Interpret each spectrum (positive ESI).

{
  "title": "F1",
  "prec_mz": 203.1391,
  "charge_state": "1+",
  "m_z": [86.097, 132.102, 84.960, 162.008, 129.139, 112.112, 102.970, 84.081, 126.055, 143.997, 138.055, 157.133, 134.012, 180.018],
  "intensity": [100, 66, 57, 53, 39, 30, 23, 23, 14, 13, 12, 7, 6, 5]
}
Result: Likely formula C9H18N2O3 ([M+H]+, ion C9H19N2O3+). Confidence 0.88. RT 1.0 min.
Chance of each structure for C9H18N2O3 [M+H]+: Ala-Ile, CCC(C)C(NC(=O)C(C)N)C(=O)O 0.31 | Ala-Leu, CC(C)CC(NC(=O)C(C)N)C(=O)O 0.21 | something else 0.48
Assigned peaks: 84.081 C5H10N+ | 86.097 C5H12N+ | 112.112 C7H14N+ | 126.055 C6H8NO2+ | 129.139 C7H17N2+ | 132.102 C6H14NO2+ | 157.133 C8H17N2O+

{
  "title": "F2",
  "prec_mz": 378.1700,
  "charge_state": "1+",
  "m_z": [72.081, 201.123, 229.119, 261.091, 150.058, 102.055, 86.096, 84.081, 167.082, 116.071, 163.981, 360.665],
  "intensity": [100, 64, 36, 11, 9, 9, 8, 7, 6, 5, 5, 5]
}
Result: [M+H]+ of C15H27N3O6S; a weak lead is Val-Glu-Met, CSCCC(NC(=O)C(CCC(=O)O)NC(=O)C(N)C(C)C)C(=O)O or something close to it. Confidence 0.68. RT 1.0 min.
Chance of each structure for C15H27N3O6S [M+H]+: Val-Glu-Met, CSCCC(NC(=O)C(CCC(=O)O)NC(=O)C(N)C(C)C)C(=O)O 0.68 | something else 0.32
Assigned peaks: 72.081 C4H10N+ | 84.081 C5H10N+ | 86.096 C5H12N+ | 102.055 C4H8NO2+ | 116.071 C5H10NO2+ | 150.058 C5H12NO2S+ | 167.082 C8H11N2O2+ | 201.123 C9H17N2O3+ | 229.119 C10H17N2O4+ | 261.091 C10H17N2O4S+

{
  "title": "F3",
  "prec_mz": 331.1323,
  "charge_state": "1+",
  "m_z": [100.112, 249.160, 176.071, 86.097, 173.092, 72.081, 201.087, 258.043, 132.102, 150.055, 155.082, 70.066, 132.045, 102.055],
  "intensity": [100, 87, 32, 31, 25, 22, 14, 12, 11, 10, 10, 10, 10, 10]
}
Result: Fragments with one fitting formula: 173.092 C7H13N2O3+, 155.082 C7H11N2O2+, 132.102 C6H14NO2+, 102.055 C4H8NO2+, 100.112 C6H14N+, 86.097 C5H12N+, 72.081 C4H10N+, 70.066 C4H8N+. Commonly read as 86.097 (leucine or isoleucine immonium), though other structures fit. Ranked ion formulas (unconfirmed): C14H23N2O5S+, score 0.47. RT 1.0 min.

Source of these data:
Source: Rattus norvegicus
Acquired on: maXis
Preparation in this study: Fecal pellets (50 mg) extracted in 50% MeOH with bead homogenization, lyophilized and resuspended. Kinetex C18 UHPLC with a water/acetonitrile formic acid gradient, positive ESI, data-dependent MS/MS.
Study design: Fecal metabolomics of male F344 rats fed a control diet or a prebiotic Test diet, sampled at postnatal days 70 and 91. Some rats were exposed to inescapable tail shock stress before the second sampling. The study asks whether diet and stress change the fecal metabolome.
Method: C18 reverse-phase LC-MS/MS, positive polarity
Material: feces
Data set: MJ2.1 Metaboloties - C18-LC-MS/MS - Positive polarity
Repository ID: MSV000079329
